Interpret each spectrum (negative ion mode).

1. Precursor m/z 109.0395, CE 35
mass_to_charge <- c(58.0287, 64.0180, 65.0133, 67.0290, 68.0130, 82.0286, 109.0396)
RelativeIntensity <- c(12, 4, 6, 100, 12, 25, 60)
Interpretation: Precursor loses HCN to 82.0286, C2H2O to 67.0290. Fragments with one fitting formula: 82.0286 C4H4NO-, 68.0130 C3H2NO-, 67.0290 C3H3N2-. No formula scored well. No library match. tR 225 s.

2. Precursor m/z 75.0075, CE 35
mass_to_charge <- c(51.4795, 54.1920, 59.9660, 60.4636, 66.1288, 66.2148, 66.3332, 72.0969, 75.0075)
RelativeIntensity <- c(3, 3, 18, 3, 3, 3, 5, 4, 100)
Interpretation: Reads as inorganic or metal-containing ion. A better scan would help confirm this. tR 216 s.

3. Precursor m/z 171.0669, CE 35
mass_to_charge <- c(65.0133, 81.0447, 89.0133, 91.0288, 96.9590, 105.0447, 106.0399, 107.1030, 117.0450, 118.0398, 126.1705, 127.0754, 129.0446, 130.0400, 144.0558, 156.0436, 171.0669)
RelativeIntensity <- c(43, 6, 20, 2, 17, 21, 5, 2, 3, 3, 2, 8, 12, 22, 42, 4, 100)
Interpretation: Best ion formula, uncertain: C9H7N4-. The call may need more than this one scan. tR 205 s.
Ranked candidates for C9H8N4 [M-H]-: 2-(2-phenylhydrazinyl)propanedinitrile, N#CC(C#N)NNc1ccccc1, p=11%; CC(CC(C#N)C#N)C(C#N)C#N (in silico), p=4%; 2-ethylpropane-1,1,3,3-tetracarbonitrile, CCC(C(C#N)C#N)C(C#N)C#N, p=3%; other, p=82%
Assigned peaks: m/z 171.0669 C9H7N4- (precursor); m/z 144.0558 C8H6N3- (loss of HCN); m/z 130.0400 C7H4N3- (loss of C2H3N); m/z 129.0446 C8H5N2- (loss of CH2N2); m/z 118.0398 C6H4N3- (loss of C3H3N); m/z 117.0450 C7H5N2- (loss of C2H2N2); m/z 106.0399 C5H4N3- (loss of C4H3N); m/z 105.0447 C6H5N2- (loss of C3H2N2); m/z 91.0288 C5H3N2- (loss of C4H4N2); m/z 65.0133 C3HN2-

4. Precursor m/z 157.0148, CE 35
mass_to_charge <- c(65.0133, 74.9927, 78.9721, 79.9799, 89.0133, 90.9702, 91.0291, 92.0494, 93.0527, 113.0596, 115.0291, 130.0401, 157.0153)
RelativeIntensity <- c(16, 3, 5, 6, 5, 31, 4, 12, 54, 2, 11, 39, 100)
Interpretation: Fragments with one fitting formula: 92.0494 C6H6N-, 91.0291 C5H3N2-. No formula scored well. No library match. The spectrum may be mixed. tR 224 s.

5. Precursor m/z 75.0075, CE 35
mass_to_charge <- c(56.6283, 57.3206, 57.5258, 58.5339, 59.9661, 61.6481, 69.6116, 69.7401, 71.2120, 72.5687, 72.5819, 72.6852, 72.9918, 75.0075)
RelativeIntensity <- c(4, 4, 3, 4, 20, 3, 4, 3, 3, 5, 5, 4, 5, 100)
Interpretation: Reads as inorganic or metal-containing ion. A better scan would help confirm this. tR 205 s.

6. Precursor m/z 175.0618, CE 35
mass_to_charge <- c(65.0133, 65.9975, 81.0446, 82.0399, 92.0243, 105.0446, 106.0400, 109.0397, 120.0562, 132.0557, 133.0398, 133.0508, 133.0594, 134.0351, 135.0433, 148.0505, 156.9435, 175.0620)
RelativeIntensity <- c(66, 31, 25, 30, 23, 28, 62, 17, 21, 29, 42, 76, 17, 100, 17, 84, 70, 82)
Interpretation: Likely formula C8H8N4O ([M-H]-, ion C8H7N4O-). tR 222 s.
Assigned peaks: m/z 175.0620 C8H7N4O- (precursor); m/z 148.0505 C7H6N3O- (loss of HCN); m/z 134.0351 C6H4N3O- (loss of C2H3N); m/z 133.0508 C6H5N4- (loss of C2H2O); m/z 133.0398 C7H5N2O- (loss of CH2N2); m/z 132.0557 C7H6N3- (loss of HNCO); m/z 120.0562 C6H6N3- (loss of C2HNO); m/z 109.0397 C5H5N2O- (loss of C3H2N2); m/z 106.0400 C5H4N3- (loss of C3H3NO); m/z 105.0446 C6H5N2- (loss of C2H2N2O); m/z 92.0243 C4H2N3- (loss of C4H5NO); m/z 82.0399 C3H4N3- (loss of C5H3NO); m/z 81.0446 C4H5N2- (loss of C4H2N2O); m/z 65.9975 C3NO-; m/z 65.0133 C3HN2-

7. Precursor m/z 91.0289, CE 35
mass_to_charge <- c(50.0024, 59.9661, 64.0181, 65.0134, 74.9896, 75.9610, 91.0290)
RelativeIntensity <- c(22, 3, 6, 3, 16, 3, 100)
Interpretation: Precursor loses HCN to 64.0181. Fragments with one fitting formula: 64.0181 C4H2N-. No formula scored well. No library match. tR 225 s.

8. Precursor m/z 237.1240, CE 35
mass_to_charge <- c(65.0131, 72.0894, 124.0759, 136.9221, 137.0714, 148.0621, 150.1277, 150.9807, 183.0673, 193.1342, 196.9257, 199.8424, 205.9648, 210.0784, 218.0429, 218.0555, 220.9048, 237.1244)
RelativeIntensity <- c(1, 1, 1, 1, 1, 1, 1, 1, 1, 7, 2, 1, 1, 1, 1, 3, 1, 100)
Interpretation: Fragments with one fitting formula: 150.1277 C10H16N-, 124.0759 C7H10NO-. No formula scored well. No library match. tR 219 s.

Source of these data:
MS platform: Q Exactive
Preparation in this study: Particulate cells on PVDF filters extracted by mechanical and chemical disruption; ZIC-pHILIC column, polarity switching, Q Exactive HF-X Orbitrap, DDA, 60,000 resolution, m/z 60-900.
Run type: standard
Material: standard mix of compounds in water
Method: HILIC negative mode DDA
Sample metadata: sample source: Standards; chromatography: HILIC; SeQuant ZIC- pHILIC (150 x 2.1mm,5um)
Dataset: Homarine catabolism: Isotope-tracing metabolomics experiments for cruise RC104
